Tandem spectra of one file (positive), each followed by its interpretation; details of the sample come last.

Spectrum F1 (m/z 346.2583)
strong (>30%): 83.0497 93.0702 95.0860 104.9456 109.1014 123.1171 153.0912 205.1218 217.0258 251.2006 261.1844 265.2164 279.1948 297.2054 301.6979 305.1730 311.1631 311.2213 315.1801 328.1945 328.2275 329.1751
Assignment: Composition C18H36NO5+; not identified further. This scan alone may not settle the call. Elutes at 9.2 min.

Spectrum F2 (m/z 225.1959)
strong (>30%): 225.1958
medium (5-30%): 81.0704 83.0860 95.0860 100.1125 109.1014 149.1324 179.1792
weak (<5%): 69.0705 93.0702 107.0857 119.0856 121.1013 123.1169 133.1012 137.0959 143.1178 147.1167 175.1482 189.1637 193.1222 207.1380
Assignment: Tentatively Dicyclohexylurea, O=C(NC1CCCCC1)NC1CCCCC1 (C13H24N2O, [M+H]+). Elutes at 9.2 min.
Peaks:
m/z 225.1958 precursor
m/z 149.1324 C11H17+ (C2H8N2O lost)
m/z 147.1167 C11H15+ (C2H10N2O lost)
m/z 143.1178 C7H15N2O+ (C6H10 lost)
m/z 137.0959 C9H13O+ (C4H12N2 lost)
m/z 133.1012 C10H13+ (C3H12N2O lost)
m/z 123.1169 C9H15+ (C4H10N2O lost)
m/z 121.1013 C9H13+ (C4H12N2O lost)
m/z 119.0856 C9H11+ (C4H14N2O lost)
m/z 109.1014 C8H13+ (C5H12N2O lost)
m/z 107.0857 C8H11+ (C5H14N2O lost)
m/z 100.1125 C6H14N+ (C7H11NO lost)
m/z 95.0860 C7H11+ (C6H14N2O lost)
m/z 93.0702 C7H9+ (C6H16N2O lost)
m/z 83.0860 C6H11+ (C7H14N2O lost)
m/z 81.0704 C6H9+ (C7H16N2O lost)
m/z 69.0705 C5H9+ (C8H16N2O lost)
Candidates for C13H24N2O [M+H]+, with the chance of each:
Dicyclohexylurea, O=C(NC1CCCCC1)NC1CCCCC1: 0.61
something else: 0.39

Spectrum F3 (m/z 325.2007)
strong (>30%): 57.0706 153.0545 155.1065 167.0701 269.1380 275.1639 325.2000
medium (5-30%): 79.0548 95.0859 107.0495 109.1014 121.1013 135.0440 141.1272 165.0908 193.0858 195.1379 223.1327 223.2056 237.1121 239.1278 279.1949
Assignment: Likely formula C18H28O5 ([M+H]+, ion C18H29O5+). Elutes at 9.3 min.
Peaks:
m/z 325.2000 precursor
m/z 279.1949 C17H27O3+ (CH2O2 lost)
m/z 275.1639 C17H23O3+ (CH6O2 lost)
m/z 269.1380 C14H21O5+ (C4H8 lost)
m/z 239.1278 C13H19O4+ (C5H10O lost)
m/z 237.1121 C13H17O4+ (C5H12O lost)
m/z 223.2056 C15H27O+ (C3H2O4 lost)
m/z 223.1327 C13H19O3+ (C5H10O2 lost)
m/z 195.1379 C12H19O2+ (C6H10O3 lost)
m/z 193.0858 C11H13O3+ (C7H16O2 lost)
m/z 167.0701 C9H11O3+ (C9H18O2 lost)
m/z 165.0908 C10H13O2+ (C8H16O3 lost)
m/z 155.1065 C9H15O2+ (C9H14O3 lost)
m/z 153.0545 C8H9O3+ (C10H20O2 lost)
m/z 141.1272 C9H17O+ (C9H12O4 lost)
m/z 135.0440 C8H7O2+ (C10H22O3 lost)
m/z 121.1013 C9H13+
m/z 109.1014 C8H13+
m/z 107.0495 C7H7O+
m/z 95.0859 C7H11+
m/z 79.0548 C6H7+
m/z 57.0706 C4H9+

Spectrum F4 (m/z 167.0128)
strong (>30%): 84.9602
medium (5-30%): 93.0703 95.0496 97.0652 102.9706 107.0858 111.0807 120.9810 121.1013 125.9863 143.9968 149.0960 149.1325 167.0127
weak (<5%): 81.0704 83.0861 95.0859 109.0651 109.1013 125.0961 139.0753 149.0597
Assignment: Reads as calcium adduct ion (CaC5H7N2O2+). Elutes at 9.3 min.

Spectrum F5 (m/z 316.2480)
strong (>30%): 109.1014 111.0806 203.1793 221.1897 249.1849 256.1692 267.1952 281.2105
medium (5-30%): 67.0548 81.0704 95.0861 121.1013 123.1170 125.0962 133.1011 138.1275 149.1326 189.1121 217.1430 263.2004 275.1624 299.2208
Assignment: Likely formula C17H30O4 ([M+NH4]+, ion C17H34NO4+). Elutes at 9.3 min.
Peaks:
m/z 267.1952 C16H27O3+ (CH7NO lost)
m/z 263.2004 C17H27O2+ (2 H2O + NH3 lost)
m/z 249.1849 C16H25O2+ (CH9NO2 lost)
m/z 221.1897 C15H25O+ (C2H9NO3 lost)
m/z 217.1430 C11H21O4+ (C6H13N lost)
m/z 203.1793 C15H23+ (C2H11NO4 lost)
m/z 189.1121 C9H17O4+ (C8H17N lost)
m/z 149.1326 C11H17+ (C6H17NO4 lost)
m/z 133.1011 C10H13+ (C7H21NO4 lost)
m/z 125.0962 C8H13O+ (C9H21NO3 lost)
m/z 123.1170 C9H15+ (C8H19NO4 lost)
m/z 121.1013 C9H13+ (C8H21NO4 lost)
m/z 111.0806 C7H11O+
m/z 109.1014 C8H13+
m/z 95.0861 C7H11+
m/z 81.0704 C6H9+
m/z 67.0548 C5H7+

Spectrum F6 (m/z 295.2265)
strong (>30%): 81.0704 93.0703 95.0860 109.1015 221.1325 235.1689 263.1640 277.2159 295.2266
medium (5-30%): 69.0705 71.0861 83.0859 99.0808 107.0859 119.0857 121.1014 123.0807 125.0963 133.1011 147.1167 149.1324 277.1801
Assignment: Composition C18H31O3+; not identified further. Elutes at 9.3 min.
Peaks:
m/z 295.2266 precursor
m/z 277.2159 C18H29O2+ (H2O lost)
m/z 235.1689 C15H23O2+ (C3H8O lost)
m/z 149.1324 C11H17+ (C7H14O3 lost)
m/z 147.1167 C11H15+ (C7H16O3 lost)
m/z 133.1011 C10H13+ (C8H18O3 lost)
m/z 125.0963 C8H13O+ (C10H18O2 lost)
m/z 123.0807 C8H11O+ (C10H20O2 lost)
m/z 121.1014 C9H13+ (C9H18O3 lost)
m/z 119.0857 C9H11+ (C9H20O3 lost)
m/z 109.1015 C8H13+ (C10H18O3 lost)
m/z 107.0859 C8H11+ (C10H20O3 lost)
m/z 99.0808 C6H11O+ (C12H20O2 lost)
m/z 95.0860 C7H11+
m/z 93.0703 C7H9+
m/z 83.0859 C6H11+
m/z 81.0704 C6H9+
m/z 71.0861 C5H11+
m/z 69.0705 C5H9+

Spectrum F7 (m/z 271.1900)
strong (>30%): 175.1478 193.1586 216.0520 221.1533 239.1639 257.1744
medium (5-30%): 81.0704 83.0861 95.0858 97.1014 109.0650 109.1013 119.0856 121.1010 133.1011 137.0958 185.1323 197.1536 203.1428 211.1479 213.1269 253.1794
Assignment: Tentatively the lipid FA 14:2;O2 methyl ester (C15H26O4, [M+H]+). Elutes at 9.3 min.
Peaks:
m/z 257.1744 C14H25O4+ (CH2 lost)
m/z 253.1794 C15H25O3+ (H2O lost)
m/z 239.1639 C14H23O3+ (CH4O lost)
m/z 221.1533 C14H21O2+ (CH6O2 lost)
m/z 203.1428 C14H19O+ (CH8O3 lost)
m/z 197.1536 C12H21O2+ (C3H6O2 lost)
m/z 193.1586 C13H21O+ (C2H6O3 lost)
m/z 185.1323 C14H17+ (CH10O4 lost)
m/z 175.1478 C13H19+ (C2H8O4 lost)
m/z 137.0958 C9H13O+ (C6H14O3 lost)
m/z 133.1011 C10H13+ (C5H14O4 lost)
m/z 121.1010 C9H13+ (C6H14O4 lost)
m/z 119.0856 C9H11+ (C6H16O4 lost)
m/z 109.1013 C8H13+ (C7H14O4 lost)
m/z 109.0650 C7H9O+ (C8H18O3 lost)
m/z 97.1014 C7H13+ (C8H14O4 lost)
m/z 95.0858 C7H11+ (C8H16O4 lost)
m/z 83.0861 C6H11+ (C9H16O4 lost)
m/z 81.0704 C6H9+ (C9H18O4 lost)

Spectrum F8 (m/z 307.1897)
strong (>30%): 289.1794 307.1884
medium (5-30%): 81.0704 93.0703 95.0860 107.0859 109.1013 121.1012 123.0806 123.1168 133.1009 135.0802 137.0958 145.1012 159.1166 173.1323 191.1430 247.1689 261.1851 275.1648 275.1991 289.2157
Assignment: Losses from the precursor: H2O to 289.1794, CH4O to 275.1648, CH2O2 to 261.1851, C2H4O2 to 247.1689. Low-mass fragments fit 173.1323 C13H17+, 159.1166 C12H15+, 145.1012 C11H13+, 137.0958 C9H13O+, 135.0802 C9H11O+, 133.1009 C10H13+, 123.1168 C9H15+, 123.0806 C8H11O+, 121.1012 C9H13+, 109.1013 C8H13+, 107.0859 C8H11+, 95.0860 C7H11+, 93.0703 C7H9+, 81.0704 C6H9+. Elutes at 9.4 min.

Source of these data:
Organism listed for the study: Synechococcus and Environmental
Mass spectrometer: Q-Exactive HF
Preparation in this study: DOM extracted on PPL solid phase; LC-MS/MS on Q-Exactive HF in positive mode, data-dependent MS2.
Study design: An interlaboratory comparison of dissolved organic matter (DOM) samples analysed by LC-MS/MS in one lab. Samples include environmental and Synechococcus-derived DOM extracts, with dilution or mixing series, plus blanks and a QC mix.
Method: Q-Exactive HF, positive mode, MS2
Title: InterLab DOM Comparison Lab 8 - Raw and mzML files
Keywords: InterLab DOM Samples
Accession: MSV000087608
